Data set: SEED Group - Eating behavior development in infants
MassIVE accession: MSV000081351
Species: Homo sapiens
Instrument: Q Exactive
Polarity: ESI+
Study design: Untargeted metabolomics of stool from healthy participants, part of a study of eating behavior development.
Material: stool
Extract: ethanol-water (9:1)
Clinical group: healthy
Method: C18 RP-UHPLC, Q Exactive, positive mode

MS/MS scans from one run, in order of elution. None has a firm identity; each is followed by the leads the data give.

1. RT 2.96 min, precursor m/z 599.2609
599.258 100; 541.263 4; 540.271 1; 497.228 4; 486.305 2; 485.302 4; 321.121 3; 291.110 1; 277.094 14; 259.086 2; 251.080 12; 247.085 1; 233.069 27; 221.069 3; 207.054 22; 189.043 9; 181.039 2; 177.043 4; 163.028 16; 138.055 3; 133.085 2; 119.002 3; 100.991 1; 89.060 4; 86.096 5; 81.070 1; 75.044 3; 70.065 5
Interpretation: Small ions: 89.060 C4H9O2+, 86.096 C5H12N+, 81.070 C6H9+, 75.044 C3H7O2+, 70.065 C4H8N+. Possible markers: 89.060 (polyethylene glycol unit), 86.096 (leucine or isoleucine immonium), 70.065 (proline immonium). Formula: undetermined. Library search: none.

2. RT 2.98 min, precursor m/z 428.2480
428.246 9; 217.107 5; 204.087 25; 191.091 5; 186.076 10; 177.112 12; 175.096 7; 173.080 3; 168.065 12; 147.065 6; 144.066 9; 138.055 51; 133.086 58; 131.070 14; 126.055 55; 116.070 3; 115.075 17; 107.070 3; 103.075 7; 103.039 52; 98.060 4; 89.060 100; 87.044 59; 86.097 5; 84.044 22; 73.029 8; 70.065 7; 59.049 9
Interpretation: Tentative composition C18H38NO10+. This scan alone may not settle the call. Confidence 0.87.

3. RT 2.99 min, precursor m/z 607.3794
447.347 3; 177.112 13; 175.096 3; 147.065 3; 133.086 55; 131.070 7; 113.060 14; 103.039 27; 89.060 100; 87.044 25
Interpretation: Small ions: 131.070 C6H11O3+, 113.060 C6H9O2+, 103.039 C4H7O3+, 89.060 C4H9O2+, 87.044 C4H7O2+. Possible markers: 89.060 (polyethylene glycol unit). Formula candidates: C32H56NaO9+, score 0.13. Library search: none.

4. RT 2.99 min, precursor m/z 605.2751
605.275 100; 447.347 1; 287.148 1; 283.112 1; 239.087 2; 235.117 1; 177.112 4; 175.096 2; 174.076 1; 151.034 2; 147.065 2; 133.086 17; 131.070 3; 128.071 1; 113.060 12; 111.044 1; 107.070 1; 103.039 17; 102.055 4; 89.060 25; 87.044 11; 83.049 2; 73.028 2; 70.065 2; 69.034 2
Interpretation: Formula candidates: C23H45N2O16+, score 0.68. Under C23H45N2O16+: fragment formulas: 103.039 C4H7O3+, 89.060 C4H9O2+. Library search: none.

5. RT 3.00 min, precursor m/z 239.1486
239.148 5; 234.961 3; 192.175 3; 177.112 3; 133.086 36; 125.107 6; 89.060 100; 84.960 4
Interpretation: Likely pentaethylene glycol, OCCOCCOCCOCCOCCO (C10H22O6, [M+H]+). Confidence 0.84.
Candidates for C10H22O6 [M+H]+, with the chance of each: pentaethylene glycol, OCCOCCOCCOCCOCCO, p=0.84 | not listed, p=0.16

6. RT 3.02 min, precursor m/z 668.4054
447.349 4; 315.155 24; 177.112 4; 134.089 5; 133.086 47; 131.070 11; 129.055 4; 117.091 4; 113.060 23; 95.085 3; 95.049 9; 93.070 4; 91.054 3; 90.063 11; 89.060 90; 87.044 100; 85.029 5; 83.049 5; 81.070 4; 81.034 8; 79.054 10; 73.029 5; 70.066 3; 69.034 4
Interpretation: Tentative composition C28H62NO16+. This ion alone may not settle the call. Confidence 0.55.

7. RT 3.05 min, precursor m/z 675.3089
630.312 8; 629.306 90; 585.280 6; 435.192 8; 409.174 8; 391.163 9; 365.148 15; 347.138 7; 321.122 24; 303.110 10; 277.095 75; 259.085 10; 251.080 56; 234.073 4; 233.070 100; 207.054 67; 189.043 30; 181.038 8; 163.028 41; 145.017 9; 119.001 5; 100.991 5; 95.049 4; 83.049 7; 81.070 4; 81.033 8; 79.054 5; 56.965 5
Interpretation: Precursor loses CH2O2 to 629.306. Small ions: 83.049 C5H7O+, 81.033 C5H5O+, 79.054 C6H7+. Formula: undetermined. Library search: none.

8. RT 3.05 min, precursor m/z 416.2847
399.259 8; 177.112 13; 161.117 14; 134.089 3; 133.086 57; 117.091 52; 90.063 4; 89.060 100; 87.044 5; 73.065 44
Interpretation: Likely 3,6,9,12,15,18,21,24-octaoxahexacosan-1-ol, CCOCCOCCOCCOCCOCCOCCOCCOCCO (C18H38O9, [M+NH4]+). Confidence 0.74.
Candidates for C18H38O9 [M+NH4]+, with the chance of each: 3,6,9,12,15,18,21,24-octaoxahexacosan-1-ol, CCOCCOCCOCCOCCOCCOCCOCCOCCO, p=0.74 | not listed, p=0.26

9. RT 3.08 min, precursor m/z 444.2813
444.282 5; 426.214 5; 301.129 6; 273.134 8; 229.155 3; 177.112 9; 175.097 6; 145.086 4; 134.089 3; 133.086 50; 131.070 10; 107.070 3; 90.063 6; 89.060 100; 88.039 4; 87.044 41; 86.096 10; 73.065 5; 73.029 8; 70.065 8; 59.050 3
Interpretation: Assigned ions: 131.070 C6H11O3+, 89.060 C4H9O2+, 87.044 C4H7O2+. Likely formula C19H38O10 ([M+NH4]+, ion C19H42NO10+). Confidence 0.89.
Candidates for C19H38O10 [M+NH4]+, with the chance of each: COCCOCCOCCOCCOCCOCCOCCOCCC(=O)OC, p=0.14 | OCCOCCOCCOCCOCCOCCOCCOCCOCC1CO1, p=0.05 | not listed, p=0.81

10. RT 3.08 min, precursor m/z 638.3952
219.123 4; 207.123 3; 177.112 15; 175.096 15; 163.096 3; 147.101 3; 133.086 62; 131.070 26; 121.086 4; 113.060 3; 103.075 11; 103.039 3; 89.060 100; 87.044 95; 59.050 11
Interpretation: Peaks explained: 89.060 C4H9O2+, 87.044 C4H7O2+. Likely formula C27H56O15 ([M+NH4]+, ion C27H60NO15+). Confidence 0.72.

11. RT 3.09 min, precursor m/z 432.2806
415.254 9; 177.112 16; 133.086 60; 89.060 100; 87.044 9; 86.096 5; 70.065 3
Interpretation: Likely Nonaethylene glycol, OCCOCCOCCOCCOCCOCCOCCOCCOCCO (C18H38O10, [M+NH4]+). Confidence 0.87.
Candidates for C18H38O10 [M+NH4]+, with the chance of each: Nonaethylene glycol, OCCOCCOCCOCCOCCOCCOCCOCCOCCO, p=0.87 | not listed, p=0.13

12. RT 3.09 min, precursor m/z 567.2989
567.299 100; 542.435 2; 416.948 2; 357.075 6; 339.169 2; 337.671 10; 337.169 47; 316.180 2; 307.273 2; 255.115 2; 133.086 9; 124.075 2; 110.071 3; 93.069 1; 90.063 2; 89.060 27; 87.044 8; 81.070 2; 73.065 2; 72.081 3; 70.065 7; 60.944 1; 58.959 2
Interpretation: Small ions: 110.071 C5H8N3+, 89.060 C4H9O2+, 87.044 C4H7O2+, 72.081 C4H10N+, 70.065 C4H8N+. Possible markers: 89.060 (polyethylene glycol unit). Formula: undetermined. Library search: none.

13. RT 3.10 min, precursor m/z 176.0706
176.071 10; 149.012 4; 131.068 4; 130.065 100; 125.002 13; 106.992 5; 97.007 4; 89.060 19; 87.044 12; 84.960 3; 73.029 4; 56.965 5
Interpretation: Precursor loses CH2O2 to 130.065. Likely formula C10H9NO2 ([M+H]+, ion C10H10NO2+). Confidence 0.83.

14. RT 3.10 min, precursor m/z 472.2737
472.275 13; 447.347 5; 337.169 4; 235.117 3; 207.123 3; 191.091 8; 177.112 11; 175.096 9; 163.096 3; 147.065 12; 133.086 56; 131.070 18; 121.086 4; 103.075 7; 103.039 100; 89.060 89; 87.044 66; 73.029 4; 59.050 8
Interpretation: Likely formula C20H38O11 ([M+NH4]+, ion C20H42NO11+). Confidence 0.85.
Candidates for C20H38O11 [M+NH4]+, with the chance of each: O=C1COCCOCCOCCOCCOCCOCCOCCOCCOCCO1 (in silico), p=0.15 | C=COCCOCCOCCOCCOCCOCCOCCOCCOCC(=O)O, p=0.03 | not listed, p=0.82

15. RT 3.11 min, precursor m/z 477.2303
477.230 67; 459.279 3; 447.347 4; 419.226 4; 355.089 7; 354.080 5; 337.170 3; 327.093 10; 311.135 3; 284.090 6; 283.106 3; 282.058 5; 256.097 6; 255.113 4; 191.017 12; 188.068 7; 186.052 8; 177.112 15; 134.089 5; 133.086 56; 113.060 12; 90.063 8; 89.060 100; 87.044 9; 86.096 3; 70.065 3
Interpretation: Likely formula C20H38O11 ([M+Na]+, ion C20H38NaO11+). This ion alone may not settle the call. Confidence 0.80.

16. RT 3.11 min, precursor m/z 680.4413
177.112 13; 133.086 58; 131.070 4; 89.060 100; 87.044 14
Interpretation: Likely formula C30H62O15 ([M+NH4]+, ion C30H66NO15+). Confidence 0.87.
Candidates for C30H62O15 [M+NH4]+, with the chance of each: CCOCCOCCOCCOCCOCCOCCOCCOCCOCCOCCOCCOCCOCCOCCO, p=0.43 | OCCOCCOCCOCCOCCOCCOCCCCOCCOCCOCCOCCOCCOCCOCCO, p=0.17 | not listed, p=0.40

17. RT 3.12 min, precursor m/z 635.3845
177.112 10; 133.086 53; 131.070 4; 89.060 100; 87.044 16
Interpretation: Likely HO-PEG14-OH, OCCOCCOCCOCCOCCOCCOCCOCCOCCOCCOCCOCCOCCOCCO (C28H58O15, [M+H]+). Confidence 0.83.
Candidates for C28H58O15 [M+H]+, with the chance of each: HO-PEG14-OH, OCCOCCOCCOCCOCCOCCOCCOCCOCCOCCOCCOCCOCCOCCO, p=0.83 | not listed, p=0.17

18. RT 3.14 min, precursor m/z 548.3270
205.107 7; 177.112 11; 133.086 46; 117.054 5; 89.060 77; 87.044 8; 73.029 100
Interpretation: Main product ions: 89.060 C4H9O2+, 73.029 C3H5O2+. Likely formula C23H46O13 ([M+NH4]+, ion C23H50NO13+). Confidence 0.88.
Candidates for C23H46O13 [M+NH4]+, with the chance of each: O=COCCOCCOCCOCCOCCOCCOCCOCCOCCOCCOCCO (in silico), p=0.20 | not listed, p=0.80

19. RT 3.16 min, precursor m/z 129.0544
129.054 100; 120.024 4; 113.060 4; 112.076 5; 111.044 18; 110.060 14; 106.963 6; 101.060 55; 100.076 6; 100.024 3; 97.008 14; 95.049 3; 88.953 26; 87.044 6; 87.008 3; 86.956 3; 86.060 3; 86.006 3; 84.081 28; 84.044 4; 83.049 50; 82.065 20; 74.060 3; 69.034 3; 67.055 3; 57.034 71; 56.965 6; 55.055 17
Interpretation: Precursor loses H2O to 111.044, CO to 101.060, CH2O2 to 83.049, C2H2O3 to 55.055. Small ions: 111.044 C6H7O2+, 101.060 C5H9O2+, 83.049 C5H7O+, 57.034 C3H5O+, 55.055 C4H7+. Formula: undetermined. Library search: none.
